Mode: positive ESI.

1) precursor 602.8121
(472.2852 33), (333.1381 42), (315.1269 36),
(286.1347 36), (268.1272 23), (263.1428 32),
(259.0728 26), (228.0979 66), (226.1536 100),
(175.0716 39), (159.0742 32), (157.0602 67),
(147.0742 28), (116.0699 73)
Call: Fragments with one fitting formula: 116.0699 C5H10NO2+. Retention 223 s.

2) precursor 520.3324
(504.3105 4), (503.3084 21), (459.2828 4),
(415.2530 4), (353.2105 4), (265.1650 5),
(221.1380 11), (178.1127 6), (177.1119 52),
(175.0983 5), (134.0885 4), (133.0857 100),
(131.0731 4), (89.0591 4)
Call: [M+NH4]+ of C22H46O12, probably undecaethylene glycol, OCCOCCOCCOCCOCCOCCOCCOCCOCCOCCOCCO. This scan alone may not settle the call. Retention 225 s.
Possible structures for C22H46O12 [M+NH4]+ (probability): undecaethylene glycol, OCCOCCOCCOCCOCCOCCOCCOCCOCCOCCOCCO 0.79; CCOC(O)COCCOCCOCCOCCOCCOCCOCCOCCOCCO 0.03; none of these 0.18
Peak assignments: 503.3084 = C22H47O12+ (loss of NH3); 265.1650 = C12H25O6+ (piece *CCOCCOCCOCCOCCOCCO); 221.1380 = C10H21O5+ (piece *CCOCCOCCOCCOCCO); 133.0857 = C6H13O3+ (piece *CCOCCOCCO); 89.0591 = C4H9O2+ (piece *CCOCCO)

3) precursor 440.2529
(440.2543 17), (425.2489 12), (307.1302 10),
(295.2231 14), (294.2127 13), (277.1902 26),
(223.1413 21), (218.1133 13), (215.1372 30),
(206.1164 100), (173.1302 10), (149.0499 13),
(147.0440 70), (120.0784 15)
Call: C25H34N3O4+; most likely C25H33N3O4 as [M+H]+. No structure assigned. Retention 230 s.
Possible structures for C25H33N3O4 [M+H]+ (probability): O=C(C=Cc1ccc(O)cc1)NCCCCNCCCNC(=O)CCc1ccc(O)cc1 (in silico) 0.20; none of these 0.80
Peak assignments: 440.2543 = C25H34N3O4+ (precursor); 307.1302 = C20H19O3+; 277.1902 = C16H25N2O2+; 223.1413 = C12H19N2O2+; 218.1133 = C8H16N3O4+; 215.1372 = C10H19N2O3+; 206.1164 = C12H16NO2+; 173.1302 = C13H17+; 147.0440 = C9H7O2+

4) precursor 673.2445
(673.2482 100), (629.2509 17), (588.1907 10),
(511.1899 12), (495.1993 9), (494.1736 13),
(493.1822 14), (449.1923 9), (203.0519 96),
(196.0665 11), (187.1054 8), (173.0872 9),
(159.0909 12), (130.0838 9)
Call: Best ion formula, uncertain: C32H42NaO14+. Retention 232 s.
Possible structures for C32H42O14 [M+Na]+ (probability): CC1(C)OC2CC(=O)OCC23C1CC(=O)C1(C)C3CCC(C)(C(OC2OC(CO)C(O)C(O)C2O)c2ccoc2)C12OC2C(=O)O 0.40; none of these 0.60
Peak assignments: 673.2482 = C32H42NaO14+ (precursor); 629.2509 = C31H42NaO12+ (loss of CO2); 511.1899 = C26H32NaO9+; 493.1822 = C26H30NaO8+; 203.0519 = C6H12NaO6+

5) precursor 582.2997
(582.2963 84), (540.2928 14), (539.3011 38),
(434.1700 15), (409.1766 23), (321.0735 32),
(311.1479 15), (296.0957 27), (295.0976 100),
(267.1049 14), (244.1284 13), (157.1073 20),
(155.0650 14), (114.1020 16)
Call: No annotation. Retention 246 s.

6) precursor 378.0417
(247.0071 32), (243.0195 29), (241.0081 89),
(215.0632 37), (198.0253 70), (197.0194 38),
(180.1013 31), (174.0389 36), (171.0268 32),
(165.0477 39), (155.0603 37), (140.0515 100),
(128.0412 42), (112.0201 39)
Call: Tentative formulas, best first: C12H16N3O7S2+, score 0.41. Retention 267 s.

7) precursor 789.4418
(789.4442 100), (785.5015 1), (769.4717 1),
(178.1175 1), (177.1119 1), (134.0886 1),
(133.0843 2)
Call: [M+Na]+ of C34H70O18, probably HO-PEG17-OH, OCCOCCOCCOCCOCCOCCOCCOCCOCCOCCOCCOCCOCCOCCOCCOCCOCCO. Another ion of the same compound would help confirm this. Retention 269 s.
Peak assignments: 789.4442 = C34H70NaO18+ (precursor); 133.0843 = C6H13O3+ (piece *CCOCCOCCO)

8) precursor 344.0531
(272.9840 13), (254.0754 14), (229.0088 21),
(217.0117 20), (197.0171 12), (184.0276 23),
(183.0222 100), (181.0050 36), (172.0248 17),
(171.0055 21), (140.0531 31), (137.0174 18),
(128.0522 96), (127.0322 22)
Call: Tentative formulas, best first: C12H14N3O7S+, score 0.67. The first would be C12H13N3O7S as [M+H]+. Assuming C12H14N3O7S+: peaks explained: 254.0754 C10H12N3O5+, 229.0088 C7H5N2O7+, 183.0222 C7H7N2O2S+, 181.0050 C7H5N2O2S+, 172.0248 C6H6NO5+, 140.0531 C7H10NS+, 128.0522 C6H10NS+, 127.0322 C5H7N2S+. Retention 278 s.

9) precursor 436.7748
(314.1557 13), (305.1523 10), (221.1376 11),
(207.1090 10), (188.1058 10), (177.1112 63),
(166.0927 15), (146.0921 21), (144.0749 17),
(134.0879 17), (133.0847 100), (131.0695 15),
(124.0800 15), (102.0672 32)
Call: Fragments with one fitting formula: 144.0749 C5H10N3O2+. Retention 281 s.

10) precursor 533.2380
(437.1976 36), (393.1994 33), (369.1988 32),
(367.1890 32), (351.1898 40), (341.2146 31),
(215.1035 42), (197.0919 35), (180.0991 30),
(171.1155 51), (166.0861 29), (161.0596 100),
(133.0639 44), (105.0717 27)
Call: Best ion formula, uncertain: C28H37O10+. Retention 291 s.
Possible structures for C28H36O10 [M+H]+ (probability): 12alpha-Hydroxyamoorstatin, CC(=O)OC1CC(O)C23COC(O)C1(C)C2CC(O)C1(C)C3C(=O)C(O)C2(C)C(c3ccoc3)CC3OC321 0.23; none of these 0.77
Peak assignments: 437.1976 = C26H29O6+ (loss of C2H8O4); 367.1890 = C23H27O4+; 171.1155 = C13H15+; 161.0596 = C10H9O2+; 133.0639 = C9H9O+

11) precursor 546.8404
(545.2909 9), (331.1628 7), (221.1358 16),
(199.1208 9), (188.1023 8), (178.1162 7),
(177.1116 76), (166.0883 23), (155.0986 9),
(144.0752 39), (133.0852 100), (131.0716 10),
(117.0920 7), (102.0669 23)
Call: Fragments with one fitting formula: 144.0752 C5H10N3O2+, 117.0920 C6H13O2+. Retention 303 s.

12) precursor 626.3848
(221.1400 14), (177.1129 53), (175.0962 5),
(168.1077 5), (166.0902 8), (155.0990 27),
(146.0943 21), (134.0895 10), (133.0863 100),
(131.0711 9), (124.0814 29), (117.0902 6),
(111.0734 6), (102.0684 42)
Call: Best ion formula, uncertain: C33H56NO10+. This spectrum alone may not be enough to confirm it. Retention 315 s.
Peak assignments: 175.0962 = C8H15O4+; 133.0863 = C6H13O3+; 131.0711 = C6H11O3+; 117.0902 = C6H13O2+

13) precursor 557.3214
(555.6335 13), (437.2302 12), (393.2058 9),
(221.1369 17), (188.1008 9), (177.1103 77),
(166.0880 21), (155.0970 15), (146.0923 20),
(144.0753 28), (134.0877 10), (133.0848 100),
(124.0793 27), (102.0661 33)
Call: Best ion formula, uncertain: C29H46N2NaO7+. Another ion of the same compound would help confirm this. Retention 337 s.
Peak assignments: 146.0923 = C8H13NNa+

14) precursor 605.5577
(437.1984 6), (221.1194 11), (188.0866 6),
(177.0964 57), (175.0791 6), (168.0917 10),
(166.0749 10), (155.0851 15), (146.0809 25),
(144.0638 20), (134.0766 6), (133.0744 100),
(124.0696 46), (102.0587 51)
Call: Fragments with one fitting formula: 155.0851 C12H11+, 146.0809 C6H12NO3+. Retention 366 s.

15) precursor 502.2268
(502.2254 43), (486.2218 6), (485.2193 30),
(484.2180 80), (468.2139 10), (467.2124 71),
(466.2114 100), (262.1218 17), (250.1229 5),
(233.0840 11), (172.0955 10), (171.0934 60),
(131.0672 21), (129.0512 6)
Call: Precursor loses H2O to 484.2180. Tentative formulas, best first: C26H34FN3O4P+, score 0.11. Retention 366 s.

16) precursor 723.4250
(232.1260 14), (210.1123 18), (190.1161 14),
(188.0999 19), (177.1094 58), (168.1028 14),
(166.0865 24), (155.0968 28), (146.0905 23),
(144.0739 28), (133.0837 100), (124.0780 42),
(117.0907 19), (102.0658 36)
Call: Fragments with one fitting formula: 168.1028 C9H14NO2+, 146.0905 C5H12N3O2+. Retention 409 s.

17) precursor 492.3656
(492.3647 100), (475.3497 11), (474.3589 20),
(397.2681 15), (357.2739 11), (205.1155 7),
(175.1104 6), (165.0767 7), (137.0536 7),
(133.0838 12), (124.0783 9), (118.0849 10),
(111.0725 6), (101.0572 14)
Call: Best ion formula, uncertain: C29H50NO5+. Retention 413 s.

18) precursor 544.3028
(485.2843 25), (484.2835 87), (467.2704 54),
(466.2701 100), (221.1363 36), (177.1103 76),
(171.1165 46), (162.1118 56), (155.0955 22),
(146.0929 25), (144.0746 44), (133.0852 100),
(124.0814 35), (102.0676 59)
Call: Precursor loses C2H4O2 to 484.2835. Fragments with one fitting formula: 171.1165 C13H15+. Retention 413 s.

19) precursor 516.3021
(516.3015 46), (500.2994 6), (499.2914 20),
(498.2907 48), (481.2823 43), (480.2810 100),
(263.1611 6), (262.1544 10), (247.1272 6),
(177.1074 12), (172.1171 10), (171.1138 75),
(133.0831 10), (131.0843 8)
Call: Precursor loses H2O to 498.2907, 2 H2O to 480.2810. Retention 415 s.

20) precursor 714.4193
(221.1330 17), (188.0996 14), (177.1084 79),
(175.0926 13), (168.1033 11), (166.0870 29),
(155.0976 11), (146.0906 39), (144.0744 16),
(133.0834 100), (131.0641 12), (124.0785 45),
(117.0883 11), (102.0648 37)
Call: Fragments with one fitting formula: 146.0906 C5H12N3O2+, 102.0648 C3H8N3O+. Retention 416 s.

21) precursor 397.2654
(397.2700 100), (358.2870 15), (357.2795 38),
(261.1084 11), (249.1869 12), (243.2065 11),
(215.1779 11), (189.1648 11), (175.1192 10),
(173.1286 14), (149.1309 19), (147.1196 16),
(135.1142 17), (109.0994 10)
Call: Unassigned. Retention 427 s.

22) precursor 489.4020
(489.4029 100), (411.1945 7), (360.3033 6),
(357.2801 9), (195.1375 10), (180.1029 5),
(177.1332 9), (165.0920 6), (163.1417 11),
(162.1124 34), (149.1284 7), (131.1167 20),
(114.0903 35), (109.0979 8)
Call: Tentative formulas, best first: C30H53N2O3+, score 0.20. Retention 440 s.

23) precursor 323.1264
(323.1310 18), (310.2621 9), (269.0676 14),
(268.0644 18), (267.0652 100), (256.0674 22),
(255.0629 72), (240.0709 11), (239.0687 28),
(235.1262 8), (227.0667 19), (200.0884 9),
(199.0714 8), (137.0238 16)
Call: [M+H]+ of C20H18O4; a weak lead is neobavaisoflavone, CC(C)=CCc1cc(-c2coc3cc(O)ccc3c2=O)ccc1O or something close to it. Retention 452 s.
Possible structures for C20H18O4 [M+H]+ (probability): neobavaisoflavone, CC(C)=CCc1cc(-c2coc3cc(O)ccc3c2=O)ccc1O 0.24; none of these 0.76
Peak assignments: 267.0652 = C16H11O4+ (loss of C4H8); 255.0629 = C15H11O4+ (loss of C5H8); 239.0687 = C15H11O3+ (loss of C5H8O); 137.0238 = C7H5O3+

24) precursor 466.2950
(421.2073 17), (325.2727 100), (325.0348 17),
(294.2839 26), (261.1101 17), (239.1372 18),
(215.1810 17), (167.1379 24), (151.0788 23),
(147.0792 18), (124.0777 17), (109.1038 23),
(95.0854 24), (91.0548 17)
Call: The ion is C22H45NO7P+. This scan alone may not settle the call. Retention 535 s.

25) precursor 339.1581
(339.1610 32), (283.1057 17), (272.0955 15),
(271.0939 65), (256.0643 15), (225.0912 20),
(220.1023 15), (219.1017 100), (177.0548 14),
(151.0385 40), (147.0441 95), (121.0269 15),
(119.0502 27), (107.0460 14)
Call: [M+H]+ of C21H22O4, probably Bavachinin, COc1cc2c(cc1CC=C(C)C)C(=O)CC(c1ccc(O)cc1)O2. Retention 539 s.
Possible structures for C21H22O4 [M+H]+ (probability): Bavachinin, COc1cc2c(cc1CC=C(C)C)C(=O)CC(c1ccc(O)cc1)O2 0.78; COc1cc(C2CC(=O)c3ccccc3O2)ccc1OCC=C(C)C 0.03; none of these 0.19
Peak assignments: 339.1610 = C21H23O4+ (precursor); 271.0939 = C16H15O4+ (piece *c1cc2c(cc1OC)OC(c1ccc(O)cc1)CC2=O); 225.0912 = C15H13O2+; 219.1017 = C13H15O3+; 177.0548 = C10H9O3+; 151.0385 = C8H7O3+; 147.0441 = C9H7O2+; 121.0269 = C7H5O2+; 119.0502 = C8H7O+

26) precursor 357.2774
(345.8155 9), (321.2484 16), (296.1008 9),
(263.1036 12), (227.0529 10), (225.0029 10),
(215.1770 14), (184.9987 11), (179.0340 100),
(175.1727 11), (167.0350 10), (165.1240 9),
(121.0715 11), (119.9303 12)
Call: The ion is C24H37O2+. This scan alone may not settle the call. Much of the strong signal is not assigned to this ion. Retention 540 s.

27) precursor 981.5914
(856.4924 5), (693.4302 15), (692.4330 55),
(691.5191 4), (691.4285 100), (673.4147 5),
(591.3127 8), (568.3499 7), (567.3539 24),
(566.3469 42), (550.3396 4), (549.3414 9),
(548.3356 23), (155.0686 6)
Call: Best ion formula, uncertain: C60H82N2NaO8+. Another ion of the same compound would help confirm this. Retention 548 s.

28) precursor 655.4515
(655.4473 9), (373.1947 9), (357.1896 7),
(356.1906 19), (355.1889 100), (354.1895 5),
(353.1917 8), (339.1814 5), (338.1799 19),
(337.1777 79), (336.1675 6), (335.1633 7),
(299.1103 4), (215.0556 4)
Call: Tentative formulas, best first: C35H63N2O9+, score 0.26. Retention 618 s.

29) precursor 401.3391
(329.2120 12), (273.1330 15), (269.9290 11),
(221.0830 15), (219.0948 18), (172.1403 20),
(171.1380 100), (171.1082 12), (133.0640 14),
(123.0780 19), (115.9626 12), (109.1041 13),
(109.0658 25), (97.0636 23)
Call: Fragments with one fitting formula: 109.0658 C7H9O+. Tentative formulas, best first: C27H45O2+, score 0.28. Retention 717 s.

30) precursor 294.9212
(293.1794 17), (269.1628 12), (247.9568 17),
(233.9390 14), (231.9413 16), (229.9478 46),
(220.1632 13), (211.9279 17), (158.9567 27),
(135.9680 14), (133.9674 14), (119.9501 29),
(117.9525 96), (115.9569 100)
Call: Likely inorganic or metal-containing ion. Retention 956 s.

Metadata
Listed for the study as a whole: Homo sapiens, Rattus norvegicus
MS platform: maXis
Preparation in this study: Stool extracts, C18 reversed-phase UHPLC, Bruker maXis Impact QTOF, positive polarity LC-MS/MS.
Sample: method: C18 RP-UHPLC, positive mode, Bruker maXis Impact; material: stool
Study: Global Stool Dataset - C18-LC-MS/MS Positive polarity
Keywords: Stool
MassIVE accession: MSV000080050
